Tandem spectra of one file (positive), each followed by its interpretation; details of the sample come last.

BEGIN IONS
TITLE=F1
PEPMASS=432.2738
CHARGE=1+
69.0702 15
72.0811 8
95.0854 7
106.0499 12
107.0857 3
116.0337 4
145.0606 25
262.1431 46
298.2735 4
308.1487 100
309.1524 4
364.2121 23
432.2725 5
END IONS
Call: Neutral losses: C5H8 to 364.2121. Likely formula C25H37NO5 ([M+H]+, ion C25H38NO5+). tR 6.3 min.

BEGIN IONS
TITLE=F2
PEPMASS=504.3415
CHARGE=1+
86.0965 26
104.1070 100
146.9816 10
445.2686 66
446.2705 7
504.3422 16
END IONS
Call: Neutral losses: C3H9N to 445.2686. Assigned ions: 445.2686 C21H43NaO6P+, 146.9816 C2H5NaO4P+, 104.1070 C5H14NO+, 86.0965 C5H12N+. A weak lead: LPC O-16:0, C24H52NO6P, [M+Na]+. tR 6.4 min.

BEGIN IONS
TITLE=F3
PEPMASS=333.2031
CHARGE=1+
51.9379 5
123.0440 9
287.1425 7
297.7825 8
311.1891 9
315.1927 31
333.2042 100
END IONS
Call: Neutral losses: H2O to 315.1927. Peaks explained: 315.1927 C18H28NaO3+, 123.0440 C7H7O2+. Best ion formula, uncertain: C18H30NaO4+. tR 6.4 min.

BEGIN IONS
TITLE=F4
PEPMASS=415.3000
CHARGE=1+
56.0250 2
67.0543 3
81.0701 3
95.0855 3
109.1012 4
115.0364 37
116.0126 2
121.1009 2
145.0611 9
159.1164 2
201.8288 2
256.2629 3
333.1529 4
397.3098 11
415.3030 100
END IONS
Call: Low-mass fragments fit 145.0611 C5H9N2O3+, 109.1012 C8H13+, 81.0701 C6H9+. No confident formula. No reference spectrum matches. tR 6.4 min.

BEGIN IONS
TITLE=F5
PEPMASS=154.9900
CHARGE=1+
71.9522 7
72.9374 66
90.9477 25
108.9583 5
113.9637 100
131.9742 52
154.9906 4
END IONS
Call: Reads as inorganic or metal-containing ion. tR 6.4 min.

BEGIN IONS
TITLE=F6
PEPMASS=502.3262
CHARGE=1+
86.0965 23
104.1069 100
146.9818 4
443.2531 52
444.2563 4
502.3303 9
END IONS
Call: Neutral losses: C3H9N to 443.2531. Fragments: 443.2531 C21H41NaO6P+, 104.1069 C5H14NO+. Likely formula C24H50NO6P ([M+Na]+, ion C24H50NNaO6P+). Class: Glycerophospholipids. tR 6.4 min.

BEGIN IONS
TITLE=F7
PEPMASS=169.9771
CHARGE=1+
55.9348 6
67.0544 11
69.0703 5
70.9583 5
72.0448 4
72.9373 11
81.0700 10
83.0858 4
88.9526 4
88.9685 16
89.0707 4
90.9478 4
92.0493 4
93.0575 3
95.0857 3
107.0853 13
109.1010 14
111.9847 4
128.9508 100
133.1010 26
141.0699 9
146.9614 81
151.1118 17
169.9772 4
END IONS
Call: Reads as iron adduct ion (FeC4H6N2O2+). tR 6.4 min.

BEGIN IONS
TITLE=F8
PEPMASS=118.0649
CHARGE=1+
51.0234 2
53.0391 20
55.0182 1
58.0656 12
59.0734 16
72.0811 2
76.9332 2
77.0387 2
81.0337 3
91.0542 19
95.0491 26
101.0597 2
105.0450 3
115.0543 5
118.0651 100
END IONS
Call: Neutral losses: HCN to 91.0542. Assigned ions: 91.0542 C7H7+, 77.0387 C6H5+, 53.0391 C4H5+, 51.0234 C4H3+. Composition C8H8N+; not identified further. tR 6.5 min.

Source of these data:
Species: Homo sapiens
Acquired on: Q Exactive
Preparation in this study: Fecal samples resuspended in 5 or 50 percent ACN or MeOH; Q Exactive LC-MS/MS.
Extract: 5% acetonitrile
Material: feces
Dataset: Fecal characterization test dataset
MassIVE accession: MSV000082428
